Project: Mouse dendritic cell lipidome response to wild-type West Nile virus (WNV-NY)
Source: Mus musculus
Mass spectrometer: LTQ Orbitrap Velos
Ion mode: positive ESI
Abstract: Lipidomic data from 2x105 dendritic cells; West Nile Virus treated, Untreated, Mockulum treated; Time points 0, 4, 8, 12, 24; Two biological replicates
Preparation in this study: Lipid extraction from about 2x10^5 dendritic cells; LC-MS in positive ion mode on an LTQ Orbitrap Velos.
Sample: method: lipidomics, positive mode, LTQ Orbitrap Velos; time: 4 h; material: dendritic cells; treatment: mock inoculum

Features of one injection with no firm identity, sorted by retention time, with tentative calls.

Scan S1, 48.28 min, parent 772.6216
97.1019 9 C7H13+
99.1172 2
111.1176 7 C8H15+
113.1336 2
117.0919 13 C6H13O2+
125.1340 2
127.1486 1
131.0712 5 C6H11O3+
133.0869 100 C6H13O3+
135.1027 2
175.0978 2
177.1135 25 C8H17O4+
184.0749 7
221.1400 3
Interpretation: [M+NH4]+ of C40H82O12; a weak lead is CCCCCCCCCCCCCCCCCCOCCOCCOCCOCCOCCOCCOCCOCCOCCOCCOCCO or something close to it.
Chance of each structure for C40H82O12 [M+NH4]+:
- 36% CCCCCCCCCCCCCCCCCCOCCOCCOCCOCCOCCOCCOCCOCCOCCOCCOCCO
- 64% none of these

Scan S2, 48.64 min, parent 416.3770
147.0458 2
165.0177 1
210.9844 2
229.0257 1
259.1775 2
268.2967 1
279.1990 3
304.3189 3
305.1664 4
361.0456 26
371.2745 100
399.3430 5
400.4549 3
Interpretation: Best ion formula, uncertain: C24H50NO4+. Much of the strong signal is not assigned to this ion.

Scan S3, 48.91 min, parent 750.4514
185.0590 2
219.2141 1
241.1012 3
314.0605 33
315.0494 2
364.3151 2
370.1575 15 C23H20N3O2+
532.2502 100
533.2581 11
588.2716 7
644.8398 2
694.3698 2
732.6139 2
733.5282 1
Interpretation: Ion C44H61N3NaO6+, likely [M+Na]+ of C44H61N3O6; structure open. A better scan would help confirm this.
Chance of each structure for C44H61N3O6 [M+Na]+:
- 17% CC(C)(C)c1cc(Cn2c(=O)n(Cc3cc(C(C)(C)C)c(O)c(C(C)(C)C)c3)c(=O)n(Cc3cc(C(C)(C)C)c(O)c(C(C)(C)C)c3)c2=O)ccc1O
- 83% none of these

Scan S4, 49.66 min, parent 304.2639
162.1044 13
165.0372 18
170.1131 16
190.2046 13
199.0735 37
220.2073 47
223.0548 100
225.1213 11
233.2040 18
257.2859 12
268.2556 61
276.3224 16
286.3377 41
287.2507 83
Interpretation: The ion is C18H35NNaO+. This ion alone may not settle the call.

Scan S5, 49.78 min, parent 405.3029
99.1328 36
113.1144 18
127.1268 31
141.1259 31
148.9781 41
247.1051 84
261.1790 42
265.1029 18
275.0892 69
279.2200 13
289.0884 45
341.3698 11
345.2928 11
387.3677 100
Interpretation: Best ion formula, uncertain: C25H41O4+. A better scan would help confirm this. Much of the strong signal is not assigned to this ion.

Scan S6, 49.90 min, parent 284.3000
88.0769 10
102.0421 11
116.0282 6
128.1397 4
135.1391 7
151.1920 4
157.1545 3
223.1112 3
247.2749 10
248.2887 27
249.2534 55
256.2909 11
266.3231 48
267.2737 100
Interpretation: Neutral losses: NH3 to 267.2737.

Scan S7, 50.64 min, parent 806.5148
152.0078 67 C3H3N3NaO3+
164.0077 1
184.0747 12 C10H11NNaO+
203.1435 2
219.1758 54 C15H23O+
241.1580 42 C15H22NaO+
270.1840 2
370.1764 100 C18H25N3NaO4+
588.3454 38 C33H47N3NaO5+
806.5129 99 precursor
Interpretation: [M+Na]+ of C48H69N3O6; a weak lead is CC(C)Cc1cc(Cn2c(=O)n(Cc3cc(CC(C)C)c(O)c(C(C)(C)C)c3)c(=O)n(Cc3cc(CC(C)C)c(O)c(C(C)(C)C)c3)c2=O)cc(C(C)(C)C)c1O or something close to it. Likely class: Benzene and substituted derivatives.
Chance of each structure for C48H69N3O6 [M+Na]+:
- 30% Irganox 3114, CC(C)(C)c1cc(Cn2c(=O)n(Cc3cc(C(C)(C)C)c(O)c(C(C)(C)C)c3)c(=O)n(Cc3cc(C(C)(C)C)c(O)c(C(C)(C)C)c3)c2=O)cc(C(C)(C)C)c1O
- 3% CC(C)Cc1cc(Cn2c(=O)n(Cc3cc(CC(C)C)c(O)c(C(C)(C)C)c3)c(=O)n(Cc3cc(CC(C)C)c(O)c(C(C)(C)C)c3)c2=O)cc(C(C)(C)C)c1O
- 67% none of these

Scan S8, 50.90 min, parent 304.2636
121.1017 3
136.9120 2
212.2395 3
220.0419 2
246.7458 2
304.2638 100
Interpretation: The ion is C18H35NNaO+. This ion alone may not settle the call.
